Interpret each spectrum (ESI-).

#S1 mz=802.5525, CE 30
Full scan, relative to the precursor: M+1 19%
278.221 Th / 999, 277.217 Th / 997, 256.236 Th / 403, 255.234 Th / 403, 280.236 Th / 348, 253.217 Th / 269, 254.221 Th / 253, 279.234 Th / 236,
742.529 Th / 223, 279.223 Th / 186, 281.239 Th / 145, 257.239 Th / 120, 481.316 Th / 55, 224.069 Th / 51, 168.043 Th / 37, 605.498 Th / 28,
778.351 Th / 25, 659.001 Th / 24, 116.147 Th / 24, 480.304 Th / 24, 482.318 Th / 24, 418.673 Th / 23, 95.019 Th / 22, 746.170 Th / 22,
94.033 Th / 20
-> The ion is C43H79NO10P-. The selected precursor is its M+2 isotope peak. Retention 10.5 min.

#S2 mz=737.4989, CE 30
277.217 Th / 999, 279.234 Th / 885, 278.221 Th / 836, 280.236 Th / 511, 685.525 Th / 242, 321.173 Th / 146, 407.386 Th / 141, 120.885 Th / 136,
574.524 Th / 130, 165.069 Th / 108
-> Lipid PE 36:5 (C41H72NO8P, [M-H]-); chains and positions are not fixed. The selected precursor is its M+1 isotope peak. Retention 10.5 min.

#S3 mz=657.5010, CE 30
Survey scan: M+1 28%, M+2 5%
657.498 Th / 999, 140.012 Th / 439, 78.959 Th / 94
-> Likely the lipid PE-Cer 34:2;O2 (C36H71N2O6P, [M-H]-). A better scan would help confirm this. Retention 10.5 min.
Assigned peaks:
- m/z 78.959 O3P-
- m/z 140.012 C2H7NO4P-
- m/z 657.498 C36H70N2O6P- precursor

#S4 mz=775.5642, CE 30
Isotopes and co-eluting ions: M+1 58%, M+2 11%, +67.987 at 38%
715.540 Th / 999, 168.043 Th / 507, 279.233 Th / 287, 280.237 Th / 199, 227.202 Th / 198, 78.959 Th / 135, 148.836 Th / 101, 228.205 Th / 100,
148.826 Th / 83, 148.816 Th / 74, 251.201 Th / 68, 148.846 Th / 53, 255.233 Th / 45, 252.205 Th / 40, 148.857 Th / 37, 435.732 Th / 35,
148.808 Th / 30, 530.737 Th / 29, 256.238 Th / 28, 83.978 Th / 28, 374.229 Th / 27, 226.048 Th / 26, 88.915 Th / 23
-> Likely the lipid SM 35:2;O3 (C40H79N2O7P, [M+HCOO]-). Retention 10.6 min.
Assigned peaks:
- m/z 78.959 O3P-
- m/z 168.043 C4H11NO4P-
- m/z 227.202 C14H27O2-
- m/z 251.201 C16H27O2-
- m/z 255.233 C16H31O2-
- m/z 279.233 C18H31O2-
- m/z 715.540 C39H76N2O7P-

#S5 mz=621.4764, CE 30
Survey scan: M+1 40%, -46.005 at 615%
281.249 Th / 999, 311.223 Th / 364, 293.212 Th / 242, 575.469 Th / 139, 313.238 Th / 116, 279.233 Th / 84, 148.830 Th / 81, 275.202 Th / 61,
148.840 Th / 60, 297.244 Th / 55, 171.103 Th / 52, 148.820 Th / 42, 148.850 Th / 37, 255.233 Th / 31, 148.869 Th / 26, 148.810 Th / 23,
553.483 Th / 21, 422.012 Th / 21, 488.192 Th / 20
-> Tentative composition C37H65O7-. Retention 10.6 min.
Assigned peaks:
- m/z 171.103 C9H15O3-
- m/z 275.202 C18H27O2-
- m/z 279.233 C18H31O2-
- m/z 281.249 C18H33O2-
- m/z 293.212 C18H29O3-
- m/z 297.244 C18H33O3-
- m/z 311.223 C18H31O4-
- m/z 313.238 C18H33O4-
- m/z 575.469 C36H63O5-

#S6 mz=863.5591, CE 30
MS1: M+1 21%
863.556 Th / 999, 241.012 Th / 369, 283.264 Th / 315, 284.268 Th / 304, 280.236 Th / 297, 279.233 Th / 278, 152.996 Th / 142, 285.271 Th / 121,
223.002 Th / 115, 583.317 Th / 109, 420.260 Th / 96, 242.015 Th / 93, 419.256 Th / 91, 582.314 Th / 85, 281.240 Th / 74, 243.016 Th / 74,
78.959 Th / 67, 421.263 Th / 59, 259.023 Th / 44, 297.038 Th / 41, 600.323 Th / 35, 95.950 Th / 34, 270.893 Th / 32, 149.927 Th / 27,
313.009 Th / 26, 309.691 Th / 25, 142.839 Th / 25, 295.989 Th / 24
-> Likely the lipid PI 36:2 (C45H83O13P, [M-H]-). The selected precursor is its M+2 isotope peak. Retention 10.6 min.

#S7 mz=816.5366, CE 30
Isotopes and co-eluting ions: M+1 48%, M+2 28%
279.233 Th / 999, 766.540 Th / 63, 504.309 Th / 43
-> Tentative composition C44H80ClNO8P-. Retention 10.5 min.
Assigned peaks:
- m/z 279.233 C18H31O2-

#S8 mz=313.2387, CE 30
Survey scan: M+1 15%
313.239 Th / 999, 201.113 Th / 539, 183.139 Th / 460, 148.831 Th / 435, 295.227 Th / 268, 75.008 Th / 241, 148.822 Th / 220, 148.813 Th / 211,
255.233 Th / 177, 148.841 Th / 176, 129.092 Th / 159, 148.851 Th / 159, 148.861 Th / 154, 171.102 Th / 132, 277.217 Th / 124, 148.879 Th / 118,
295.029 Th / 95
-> C18H33O4-; most likely C18H34O4 as [M-H]-. No structure assigned. Class: Fatty Acyls. Retention 10.5 min.
Assigned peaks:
- m/z 75.008 C2H3O3-
- m/z 129.092 C7H13O2-
- m/z 171.102 C9H15O3-
- m/z 183.139 C11H19O2-
- m/z 201.113 C10H17O4-
- m/z 255.233 C16H31O2-
- m/z 277.217 C18H29O2-
- m/z 295.227 C18H31O3-
- m/z 313.239 C18H33O4- precursor

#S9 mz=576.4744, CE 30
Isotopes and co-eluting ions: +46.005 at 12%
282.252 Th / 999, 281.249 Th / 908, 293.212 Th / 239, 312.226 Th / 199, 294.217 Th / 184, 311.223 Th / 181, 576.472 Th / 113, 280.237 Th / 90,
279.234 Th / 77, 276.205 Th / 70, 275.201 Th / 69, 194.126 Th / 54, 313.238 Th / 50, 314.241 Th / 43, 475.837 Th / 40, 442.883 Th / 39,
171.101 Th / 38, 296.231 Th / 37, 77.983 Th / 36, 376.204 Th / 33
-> Tentative composition C36H63O5-. The selected precursor is its M+1 isotope peak. Retention 10.5 min.

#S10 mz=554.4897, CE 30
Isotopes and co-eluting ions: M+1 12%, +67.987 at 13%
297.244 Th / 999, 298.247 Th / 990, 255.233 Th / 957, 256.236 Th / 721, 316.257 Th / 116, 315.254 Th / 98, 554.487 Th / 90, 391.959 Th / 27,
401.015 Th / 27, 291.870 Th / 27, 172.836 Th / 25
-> The ion is C34H65O5-. The selected precursor is its M+1 isotope peak. Retention 10.5 min.

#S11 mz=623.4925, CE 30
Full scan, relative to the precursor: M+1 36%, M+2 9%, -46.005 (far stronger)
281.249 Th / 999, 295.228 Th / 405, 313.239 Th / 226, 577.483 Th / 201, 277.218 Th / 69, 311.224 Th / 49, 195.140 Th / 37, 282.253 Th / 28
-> Tentative composition C37H67O7-. Retention 10.6 min.
Assigned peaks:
- m/z 277.218 C18H29O2-
- m/z 281.249 C18H33O2-
- m/z 295.228 C18H31O3-
- m/z 311.224 C18H31O4-
- m/z 313.239 C18H33O4-
- m/z 577.483 C36H65O5-

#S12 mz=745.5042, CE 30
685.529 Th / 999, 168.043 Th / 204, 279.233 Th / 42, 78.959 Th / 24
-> Tentative composition C40H74O10P-. Another ion of the same compound would help confirm this. The spectrum may be mixed. Retention 10.5 min.

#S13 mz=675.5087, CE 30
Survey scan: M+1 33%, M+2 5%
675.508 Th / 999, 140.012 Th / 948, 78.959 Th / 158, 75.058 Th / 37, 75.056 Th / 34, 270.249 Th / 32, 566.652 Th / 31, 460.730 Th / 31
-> C36H72N2O7P-; most likely C36H73N2O7P as [M-H]-. No structure assigned. Retention 10.4 min.
Assigned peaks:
- m/z 78.959 O3P-
- m/z 140.012 C2H7NO4P-
- m/z 675.508 C36H72N2O7P- precursor

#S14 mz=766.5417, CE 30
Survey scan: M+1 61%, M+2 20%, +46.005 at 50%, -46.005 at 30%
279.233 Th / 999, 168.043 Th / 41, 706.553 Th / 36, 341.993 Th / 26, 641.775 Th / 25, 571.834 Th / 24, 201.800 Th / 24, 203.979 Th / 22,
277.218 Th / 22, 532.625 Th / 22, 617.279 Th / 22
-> The ion is C43H77NO8P-. Class: Glycerophospholipids. A better scan would help confirm this. Retention 10.6 min.
Assigned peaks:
- m/z 168.043 C4H11NO4P-
- m/z 279.233 C18H31O2-

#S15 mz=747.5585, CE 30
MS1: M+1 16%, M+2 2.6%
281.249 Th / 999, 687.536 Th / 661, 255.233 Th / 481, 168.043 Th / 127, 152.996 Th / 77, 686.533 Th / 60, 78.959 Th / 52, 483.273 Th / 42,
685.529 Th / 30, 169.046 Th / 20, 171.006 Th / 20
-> Likely the lipid SM 34:2;O2 (C39H77N2O6P, [M+HCOO]-). The selected precursor is its M+2 isotope peak. Retention 10.7 min.

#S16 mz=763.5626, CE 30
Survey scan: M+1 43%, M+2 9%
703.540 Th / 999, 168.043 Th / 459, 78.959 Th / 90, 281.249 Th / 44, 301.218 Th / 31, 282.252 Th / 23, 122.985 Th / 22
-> C40H80N2O9P-; most likely C39H79N2O7P as [M+HCOO]-. No structure assigned. Retention 10.5 min.
Assigned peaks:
- m/z 78.959 O3P-
- m/z 168.043 C4H11NO4P-
- m/z 281.249 C18H33O2-
- m/z 703.540 C38H76N2O7P-

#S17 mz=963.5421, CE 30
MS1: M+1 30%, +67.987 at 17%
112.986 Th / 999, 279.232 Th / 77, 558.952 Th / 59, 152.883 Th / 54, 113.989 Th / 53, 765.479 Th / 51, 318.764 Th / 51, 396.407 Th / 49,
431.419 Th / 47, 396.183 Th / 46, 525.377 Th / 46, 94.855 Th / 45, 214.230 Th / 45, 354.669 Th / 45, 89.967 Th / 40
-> Likely the lipid PI 35:1 (C44H83O13P, [M+CF3COO]-). Another ion of the same compound would help confirm this. Retention 10.7 min.
Assigned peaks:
- m/z 112.986 C2F3O2-

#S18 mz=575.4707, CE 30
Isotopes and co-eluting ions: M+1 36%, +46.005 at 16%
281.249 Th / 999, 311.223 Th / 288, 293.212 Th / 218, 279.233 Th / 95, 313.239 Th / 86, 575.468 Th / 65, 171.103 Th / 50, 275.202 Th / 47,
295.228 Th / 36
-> Tentative composition C36H63O5-. Class: Fatty Acyls. Retention 10.6 min.
Assigned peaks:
- m/z 171.103 C9H15O3-
- m/z 275.202 C18H27O2-
- m/z 279.233 C18H31O2-
- m/z 281.249 C18H33O2-
- m/z 293.212 C18H29O3-
- m/z 311.223 C18H31O4-
- m/z 313.239 C18H33O4-
- m/z 575.468 C36H63O5- precursor

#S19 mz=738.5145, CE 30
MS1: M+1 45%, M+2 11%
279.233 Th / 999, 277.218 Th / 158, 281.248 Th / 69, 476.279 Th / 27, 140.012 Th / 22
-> Candidate ion formulas, none certain: C41H72NO10- 0.37; C48H68NO5- 0.12. Retention 10.5 min.

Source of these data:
Species: Helicoverpa armigera
Acquired on: Thermo Fusion Tribrid Orbitrap
Study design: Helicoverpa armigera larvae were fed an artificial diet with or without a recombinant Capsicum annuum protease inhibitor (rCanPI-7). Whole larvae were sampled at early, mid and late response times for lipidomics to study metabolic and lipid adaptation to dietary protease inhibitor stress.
Sample: treatment: artificial diet (control); time: mid response (12-24 h); medium: artificial diet; method: negative mode; material: whole larvae
Dataset: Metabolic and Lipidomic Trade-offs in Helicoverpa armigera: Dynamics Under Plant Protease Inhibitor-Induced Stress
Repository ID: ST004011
